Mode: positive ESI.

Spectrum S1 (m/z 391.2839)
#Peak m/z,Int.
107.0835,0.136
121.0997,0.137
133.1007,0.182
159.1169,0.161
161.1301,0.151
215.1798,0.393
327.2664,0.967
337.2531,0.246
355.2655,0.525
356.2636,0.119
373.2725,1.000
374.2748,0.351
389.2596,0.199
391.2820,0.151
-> [M+H]+ of C24H38O4; a weak lead is 12-Ketolithocholic acid, CC(CCC(=O)O)C1CCC2C3CCC4CC(O)CCC4(C)C3CC(=O)C12C or something close to it. Likely class: Steroids and steroid derivatives. Estimated probability 0.51. Eluted at 4.8 min.
Peak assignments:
  107.0835: C8H11+
  121.0997: C9H13+
  133.1007: C10H13+
  159.1169: C12H15+
  161.1301: C12H17+
  215.1798: C16H23+
  327.2664: C23H35O+ (CH2O2 + H2O lost)
  337.2531: C24H33O+ (3 H2O lost)
  373.2725: C24H37O3+ (H2O lost)
  391.2820: C24H39O4+ (precursor)
Ranked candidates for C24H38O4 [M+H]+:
  0.23 12-Ketolithocholic acid, CC(CCC(=O)O)C1CCC2C3CCC4CC(O)CCC4(C)C3CC(=O)C12C
  0.08 3beta-Hydroxy-11-oxo-5beta-cholan-24-oic Acid, CC(CCC(=O)O)C1CCC2C3CCC4CC(O)CCC4(C)C3C(=O)CC12C
  0.05 3a,7k-chenodeoxy-cholic-acid, CC(CCC(=O)O)C1CCC2C3C(=O)CC4CC(O)CCC4(C)C3CCC12C
  0.64 not listed

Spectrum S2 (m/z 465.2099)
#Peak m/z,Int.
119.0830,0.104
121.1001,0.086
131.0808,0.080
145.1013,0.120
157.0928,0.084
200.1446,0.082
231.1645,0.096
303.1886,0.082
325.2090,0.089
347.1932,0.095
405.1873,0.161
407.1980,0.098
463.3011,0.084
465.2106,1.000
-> Best ion formula, uncertain: C22H34NaO9+. A better scan would help confirm this. Eluted at 4.8 min.

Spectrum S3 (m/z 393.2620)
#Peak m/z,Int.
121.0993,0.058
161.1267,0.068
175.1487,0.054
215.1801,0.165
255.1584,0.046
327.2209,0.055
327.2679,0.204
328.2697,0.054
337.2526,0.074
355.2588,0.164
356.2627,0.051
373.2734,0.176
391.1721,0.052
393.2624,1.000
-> Formula: undetermined. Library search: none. Eluted at 4.8 min.

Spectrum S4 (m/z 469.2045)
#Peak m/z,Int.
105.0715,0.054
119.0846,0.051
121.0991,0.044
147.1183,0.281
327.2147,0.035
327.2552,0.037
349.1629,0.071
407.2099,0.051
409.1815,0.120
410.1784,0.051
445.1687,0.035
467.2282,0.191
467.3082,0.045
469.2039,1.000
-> Ion formula C21H34NaO10+; adduct and structure open. A better scan would help confirm this. Eluted at 4.8 min.

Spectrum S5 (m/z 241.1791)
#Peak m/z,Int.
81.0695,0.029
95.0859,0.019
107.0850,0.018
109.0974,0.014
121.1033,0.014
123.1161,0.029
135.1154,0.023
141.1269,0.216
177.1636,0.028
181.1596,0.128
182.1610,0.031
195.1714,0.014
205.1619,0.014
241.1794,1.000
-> C14H25O3+; most likely C14H24O3 as [M+H]+. No structure assigned. Estimated probability 0.84. Eluted at 4.9 min.
Peak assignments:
  81.0695: C6H9+
  95.0859: C7H11+
  107.0850: C8H11+
  123.1161: C9H15+
  135.1154: C10H15+
  141.1269: C9H17O+
  177.1636: C13H21+ (CH2O2 + H2O lost)
  195.1714: C13H23O+ (CH2O2 lost)
  241.1794: C14H25O3+ (precursor)
Ranked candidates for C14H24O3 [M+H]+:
  0.19 CCCCCCCCC(=O)CC1CCC(=O)O1 (in silico)
  0.81 not listed

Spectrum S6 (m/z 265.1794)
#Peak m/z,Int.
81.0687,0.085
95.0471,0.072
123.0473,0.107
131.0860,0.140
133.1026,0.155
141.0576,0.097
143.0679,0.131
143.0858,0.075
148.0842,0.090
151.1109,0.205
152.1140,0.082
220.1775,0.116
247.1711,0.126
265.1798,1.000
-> Ion formula C16H25O3+; adduct and structure open. Eluted at 4.9 min.

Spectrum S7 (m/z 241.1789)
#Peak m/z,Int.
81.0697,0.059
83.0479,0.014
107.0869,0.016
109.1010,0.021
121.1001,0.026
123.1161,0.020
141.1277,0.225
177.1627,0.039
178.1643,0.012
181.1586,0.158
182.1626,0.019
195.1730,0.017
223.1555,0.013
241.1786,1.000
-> C14H25O3+; most likely C14H24O3 as [M+H]+. No structure assigned. Estimated probability 0.83. Eluted at 4.9 min.
Peak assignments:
  81.0697: C6H9+
  83.0479: C5H7O+
  109.1010: C8H13+
  121.1001: C9H13+
  123.1161: C9H15+
  141.1277: C9H17O+
  177.1627: C13H21+ (CH2O2 + H2O lost)
  181.1586: C12H21O+ (C2H4O2 lost)
  195.1730: C13H23O+ (CH2O2 lost)
  241.1786: C14H25O3+ (precursor)
Ranked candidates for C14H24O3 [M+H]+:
  0.19 CCCCCCCCC(=O)CC1CCC(=O)O1 (in silico)
  0.81 not listed

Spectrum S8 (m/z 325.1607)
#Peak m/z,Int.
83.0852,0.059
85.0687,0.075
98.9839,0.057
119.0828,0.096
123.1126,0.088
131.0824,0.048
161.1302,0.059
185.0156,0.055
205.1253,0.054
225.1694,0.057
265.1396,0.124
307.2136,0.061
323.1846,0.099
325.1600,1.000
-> Best ion formula, uncertain: C15H26NaO6+. A better scan would help confirm this. Eluted at 4.9 min.

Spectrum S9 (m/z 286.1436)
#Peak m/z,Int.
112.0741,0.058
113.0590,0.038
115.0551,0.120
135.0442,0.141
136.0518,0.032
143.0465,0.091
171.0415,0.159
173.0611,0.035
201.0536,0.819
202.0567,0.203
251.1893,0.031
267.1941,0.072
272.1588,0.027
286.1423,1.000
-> Ion formula C17H20NO3+; adduct and structure open. Likely class: Benzodioxoles. A better scan would help confirm this. Estimated probability 0.98. Eluted at 5.0 min.
Peak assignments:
  112.0741: C6H10NO+
  113.0590: C6H9O2+
  135.0442: C8H7O2+
  171.0415: C11H7O2+
  201.0536: C12H9O3+ (C5H11N lost)
  286.1423: C17H20NO3+ (precursor)

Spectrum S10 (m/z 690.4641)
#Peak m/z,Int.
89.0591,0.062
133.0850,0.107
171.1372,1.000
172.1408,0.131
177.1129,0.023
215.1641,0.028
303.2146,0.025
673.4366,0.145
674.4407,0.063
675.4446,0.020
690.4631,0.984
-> [M+NH4]+ of C32H64O14, probably CCCCCCCC(=O)OCCOCCOCCOCCOCCOCCOCCOCCOCCOCCOCCOCCO. Likely class: Fatty Acyls. Estimated probability 0.78. Eluted at 5.0 min.
Peak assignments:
  89.0591: C4H9O2+
  133.0850: C6H13O3+
  171.1372: C10H19O2+
  673.4366: C32H65O14+ (NH3 lost)
  690.4631: C32H68NO14+ (precursor)
Ranked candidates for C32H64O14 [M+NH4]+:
  0.78 CCCCCCCC(=O)OCCOCCOCCOCCOCCOCCOCCOCCOCCOCCOCCOCCO
  0.22 not listed

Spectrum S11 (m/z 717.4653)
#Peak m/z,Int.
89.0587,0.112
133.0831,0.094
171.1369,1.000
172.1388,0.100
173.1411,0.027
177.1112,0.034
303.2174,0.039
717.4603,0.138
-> [M+H]+ of C34H68O15, probably CCCCCCCC(=O)OCCOCCOCCOCCOCCOCCOCCOCCOCCOCCOCCOCCOCCO. Likely class: Fatty Acyls. Estimated probability 0.74. Eluted at 5.0 min.
Peak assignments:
  89.0587: C4H9O2+
  171.1369: C10H19O2+
  717.4603: C34H69O15+ (precursor)
Ranked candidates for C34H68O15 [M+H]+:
  0.74 CCCCCCCC(=O)OCCOCCOCCOCCOCCOCCOCCOCCOCCOCCOCCOCCOCCO
  0.26 not listed

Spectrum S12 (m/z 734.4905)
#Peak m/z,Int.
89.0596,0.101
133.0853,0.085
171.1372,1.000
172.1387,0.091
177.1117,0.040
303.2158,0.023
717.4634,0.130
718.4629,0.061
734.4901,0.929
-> [M+NH4]+ of C34H68O15, probably CCCCCCCC(=O)OCCOCCOCCOCCOCCOCCOCCOCCOCCOCCOCCOCCOCCO. Likely class: Fatty Acyls. Estimated probability 0.74. Eluted at 5.0 min.
Peak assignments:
  89.0596: C4H9O2+
  133.0853: C6H13O3+
  171.1372: C10H19O2+
  177.1117: C8H17O4+
  717.4634: C34H69O15+ (NH3 lost)
  734.4901: C34H72NO15+ (precursor)
Ranked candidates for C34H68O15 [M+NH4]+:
  0.74 CCCCCCCC(=O)OCCOCCOCCOCCOCCOCCOCCOCCOCCOCCOCCOCCOCCO
  0.04 CCCCC(CC)C(=O)OCCOCCOCCOCCOCCOCCOCCOCCOCCOCCOCCOCCOCCO
  0.22 not listed

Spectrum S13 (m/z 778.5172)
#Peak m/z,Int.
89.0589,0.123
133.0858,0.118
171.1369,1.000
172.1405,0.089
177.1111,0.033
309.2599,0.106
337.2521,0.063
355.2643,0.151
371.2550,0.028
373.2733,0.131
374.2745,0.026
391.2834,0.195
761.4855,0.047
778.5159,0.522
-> [M+NH4]+ of C36H72O16; best candidate, uncertain: CCCCCCCC(=O)OCCOCCOCCOCCOCCOCCOCCOCCOCCOCCOCCOCCOCCOCCO. Likely class: Fatty Acyls. Estimated probability 0.69. Eluted at 5.0 min.
Peak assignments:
  89.0589: C4H9O2+
  133.0858: C6H13O3+
  171.1369: C10H19O2+
  337.2521: C24H33O+
  355.2643: C24H35O2+
  373.2733: C24H37O3+
  391.2834: C24H39O4+
  761.4855: C36H73O16+ (NH3 lost)
  778.5159: C36H76NO16+ (precursor)
Ranked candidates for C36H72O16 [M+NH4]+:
  0.69 CCCCCCCC(=O)OCCOCCOCCOCCOCCOCCOCCOCCOCCOCCOCCOCCOCCOCCO
  0.04 CCCCC(CC)C(=O)OCCOCCOCCOCCOCCOCCOCCOCCOCCOCCOCCOCCOCCOCCO
  0.27 not listed

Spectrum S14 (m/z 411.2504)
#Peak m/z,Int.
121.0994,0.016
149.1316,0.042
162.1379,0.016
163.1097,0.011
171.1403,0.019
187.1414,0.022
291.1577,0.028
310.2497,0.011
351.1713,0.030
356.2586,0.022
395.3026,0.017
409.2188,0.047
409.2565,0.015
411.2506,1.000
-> Best ion formula, uncertain: C24H36NaO4+. A better scan would help confirm this. Eluted at 5.1 min.

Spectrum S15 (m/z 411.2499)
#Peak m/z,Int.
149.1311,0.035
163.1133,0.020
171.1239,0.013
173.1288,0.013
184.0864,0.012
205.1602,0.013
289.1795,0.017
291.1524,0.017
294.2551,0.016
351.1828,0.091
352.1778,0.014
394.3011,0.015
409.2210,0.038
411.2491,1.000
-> Best ion formula, uncertain: C24H36NaO4+. A better scan would help confirm this. Eluted at 5.1 min.

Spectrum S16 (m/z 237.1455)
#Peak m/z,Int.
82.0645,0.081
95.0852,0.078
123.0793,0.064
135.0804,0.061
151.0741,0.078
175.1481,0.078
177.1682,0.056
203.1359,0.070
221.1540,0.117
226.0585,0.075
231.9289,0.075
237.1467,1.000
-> Ion formula C12H22NaO3+; adduct and structure open. Another ion of the same compound would help confirm this. Eluted at 5.2 min.

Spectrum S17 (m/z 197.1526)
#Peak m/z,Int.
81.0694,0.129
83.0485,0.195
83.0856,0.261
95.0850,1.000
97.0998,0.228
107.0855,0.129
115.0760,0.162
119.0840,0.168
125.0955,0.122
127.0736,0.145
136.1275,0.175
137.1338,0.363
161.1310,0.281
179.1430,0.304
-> C12H21O2+; most likely C12H20O2 as [M+H]+. No structure assigned. Estimated probability 0.81. Eluted at 5.2 min.
Peak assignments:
  81.0694: C6H9+
  83.0485: C5H7O+
  83.0856: C6H11+
  95.0850: C7H11+
  97.0998: C7H13+
  107.0855: C8H11+ (C4H10O2 lost)
  115.0760: C6H11O2+ (C6H10 lost)
  119.0840: C9H11+ (C3H10O2 lost)
  125.0955: C8H13O+ (C4H8O lost)
  127.0736: C7H11O2+ (C5H10 lost)
  161.1310: C12H17+ (2 H2O lost)
  179.1430: C12H19O+ (H2O lost)
Ranked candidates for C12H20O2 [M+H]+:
  0.18 Isobornyl acetate, CC(=O)OC1CC2CCC1(C)C2(C)C
  0.10 P-Menth-1-en-9-yl acetate, CC(=O)OCC(C)C1CC=C(C)CC1
  0.04 3,4,5-Trimethyl-5-pentyl-5H-furan-2-one, CCCCCC1(C)OC(=O)C(C)=C1C
  0.68 not listed

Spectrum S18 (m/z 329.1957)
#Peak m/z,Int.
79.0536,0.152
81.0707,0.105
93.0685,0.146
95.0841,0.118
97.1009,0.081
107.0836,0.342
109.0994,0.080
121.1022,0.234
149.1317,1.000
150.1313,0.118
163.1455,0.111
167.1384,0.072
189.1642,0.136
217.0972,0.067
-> C17H29O6+; most likely C17H28O6 as [M+H]+. No structure assigned. Likely class: Carboxylic acids and derivatives. Estimated probability 0.85. Eluted at 5.2 min.
Peak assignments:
  79.0536: C6H7+
  81.0707: C6H9+
  93.0685: C7H9+
  95.0841: C7H11+
  97.1009: C7H13+
  107.0836: C8H11+
  109.0994: C8H13+
  149.1317: C11H17+
  189.1642: C14H21+

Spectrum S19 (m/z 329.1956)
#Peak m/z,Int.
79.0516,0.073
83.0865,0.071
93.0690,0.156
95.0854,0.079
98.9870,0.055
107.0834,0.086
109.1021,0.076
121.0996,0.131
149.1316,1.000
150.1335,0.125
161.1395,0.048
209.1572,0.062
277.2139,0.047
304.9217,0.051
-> C17H29O6+; most likely C17H28O6 as [M+H]+. No structure assigned. A better scan would help confirm this. Estimated probability 0.88. Eluted at 5.2 min.
Peak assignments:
  83.0865: C6H11+
  93.0690: C7H9+
  95.0854: C7H11+
  121.0996: C9H13+
  149.1316: C11H17+

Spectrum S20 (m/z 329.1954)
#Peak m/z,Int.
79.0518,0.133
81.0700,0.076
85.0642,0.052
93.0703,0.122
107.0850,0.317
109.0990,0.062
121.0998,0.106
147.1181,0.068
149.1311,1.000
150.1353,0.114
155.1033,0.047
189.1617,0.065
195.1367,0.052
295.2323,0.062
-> C17H29O6+; most likely C17H28O6 as [M+H]+. No structure assigned. Likely class: Carboxylic acids and derivatives. Estimated probability 0.86. Eluted at 5.2 min.
Peak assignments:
  81.0700: C6H9+
  85.0642: C5H9O+
  93.0703: C7H9+
  107.0850: C8H11+
  121.0998: C9H13+
  149.1311: C11H17+
  189.1617: C14H21+
  195.1367: C12H19O2+

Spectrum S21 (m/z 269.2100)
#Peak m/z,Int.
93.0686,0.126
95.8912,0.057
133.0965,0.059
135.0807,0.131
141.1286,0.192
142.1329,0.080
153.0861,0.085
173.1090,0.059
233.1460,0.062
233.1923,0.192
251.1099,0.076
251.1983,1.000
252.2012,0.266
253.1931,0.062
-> Best ion formula, uncertain: C16H29O3+. Estimated probability 0.83. Eluted at 5.2 min.
Peak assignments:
  93.0686: C7H9+
  135.0807: C9H11O+
  251.1983: C16H27O2+ (H2O lost)
Ranked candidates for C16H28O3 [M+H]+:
  0.05 Pseudopyronine A, CCCCCCC1=C(O)CC(CCCCC)OC1=O
  0.04 3-oxo-2-pentyl-cyclopentanehexanoic acid, CCCCCC1C(=O)CCC1CCCCCC(=O)O
  0.91 not listed

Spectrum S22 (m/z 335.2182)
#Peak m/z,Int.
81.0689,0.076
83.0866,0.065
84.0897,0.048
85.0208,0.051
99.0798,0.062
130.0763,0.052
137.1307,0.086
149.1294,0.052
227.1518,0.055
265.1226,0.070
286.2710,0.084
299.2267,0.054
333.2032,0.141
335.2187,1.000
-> Best ion formula, uncertain: C18H32NaO4+. A better scan would help confirm this. Eluted at 5.3 min.

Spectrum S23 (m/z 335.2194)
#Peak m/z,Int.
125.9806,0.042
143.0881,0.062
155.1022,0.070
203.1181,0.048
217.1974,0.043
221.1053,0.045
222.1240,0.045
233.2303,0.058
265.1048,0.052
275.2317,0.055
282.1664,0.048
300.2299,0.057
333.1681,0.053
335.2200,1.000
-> Best ion formula, uncertain: C18H32NaO4+. A better scan would help confirm this. Eluted at 5.3 min.

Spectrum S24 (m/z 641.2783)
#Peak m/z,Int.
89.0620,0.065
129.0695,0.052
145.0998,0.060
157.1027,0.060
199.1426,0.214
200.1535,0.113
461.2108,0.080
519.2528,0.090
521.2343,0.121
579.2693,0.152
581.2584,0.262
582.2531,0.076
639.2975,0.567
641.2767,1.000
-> Best ion formula, uncertain: C29H46NaO14+. A better scan would help confirm this. Eluted at 5.3 min.

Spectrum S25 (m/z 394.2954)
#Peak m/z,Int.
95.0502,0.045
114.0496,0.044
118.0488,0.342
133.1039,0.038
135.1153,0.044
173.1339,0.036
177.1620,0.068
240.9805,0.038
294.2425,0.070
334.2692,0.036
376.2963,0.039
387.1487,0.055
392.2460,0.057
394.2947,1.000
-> Best ion formula, uncertain: C23H40NO4+. Estimated probability 0.52. Eluted at 5.3 min.
Peak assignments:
  118.0488: C4H8NO3+
  135.1153: C10H15+
  177.1620: C13H21+
  294.2425: C18H32NO2+
  334.2692: C21H36NO2+ (C2H4O2 lost)
  394.2947: C23H40NO4+ (precursor)

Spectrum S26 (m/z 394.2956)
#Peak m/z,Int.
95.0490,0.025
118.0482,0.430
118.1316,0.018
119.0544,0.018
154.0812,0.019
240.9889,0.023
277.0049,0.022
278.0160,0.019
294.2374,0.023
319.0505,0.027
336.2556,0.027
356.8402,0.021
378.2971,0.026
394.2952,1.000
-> Best ion formula, uncertain: C23H40NO4+. Estimated probability 0.57. Eluted at 5.3 min.
Peak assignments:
  95.0490: C6H7O+
  118.0482: C4H8NO3+
  394.2952: C23H40NO4+ (precursor)

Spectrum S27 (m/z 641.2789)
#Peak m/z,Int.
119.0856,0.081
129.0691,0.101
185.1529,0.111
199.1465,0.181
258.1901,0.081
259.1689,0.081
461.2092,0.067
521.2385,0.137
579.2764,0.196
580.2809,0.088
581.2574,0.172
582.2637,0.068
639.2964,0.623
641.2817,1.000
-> Precursor loses C2H4O2 to 581.2574. By mass alone: 129.0691 C10H9+, 119.0856 C9H11+. Formula: undetermined. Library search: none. Eluted at 5.3 min.

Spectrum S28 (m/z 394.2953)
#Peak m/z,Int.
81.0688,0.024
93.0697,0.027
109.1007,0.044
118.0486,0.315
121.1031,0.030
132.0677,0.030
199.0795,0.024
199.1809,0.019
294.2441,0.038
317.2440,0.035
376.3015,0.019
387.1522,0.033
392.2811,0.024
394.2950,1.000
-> Best ion formula, uncertain: C23H40NO4+. Estimated probability 0.83. Eluted at 5.3 min.
Peak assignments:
  81.0688: C6H9+
  93.0697: C7H9+
  109.1007: C8H13+
  118.0486: C4H8NO3+
  317.2440: C21H33O2+ (C2H7NO2 lost)
  394.2950: C23H40NO4+ (precursor)

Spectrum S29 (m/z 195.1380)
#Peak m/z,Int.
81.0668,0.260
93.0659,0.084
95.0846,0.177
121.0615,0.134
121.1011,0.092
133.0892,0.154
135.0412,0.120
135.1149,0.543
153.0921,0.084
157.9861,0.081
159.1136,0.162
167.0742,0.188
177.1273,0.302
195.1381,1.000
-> Ion formula C12H19O2+; adduct and structure open. A better scan would help confirm this. Eluted at 5.3 min.

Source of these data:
Organism: Homo sapiens
MS platform: maXis impact HD
Sample: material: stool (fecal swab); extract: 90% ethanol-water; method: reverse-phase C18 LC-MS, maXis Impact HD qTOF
Dataset: American Gut Phase 1 - Metabolomics
Tags: human, stool, fecal, metabolome
Accession: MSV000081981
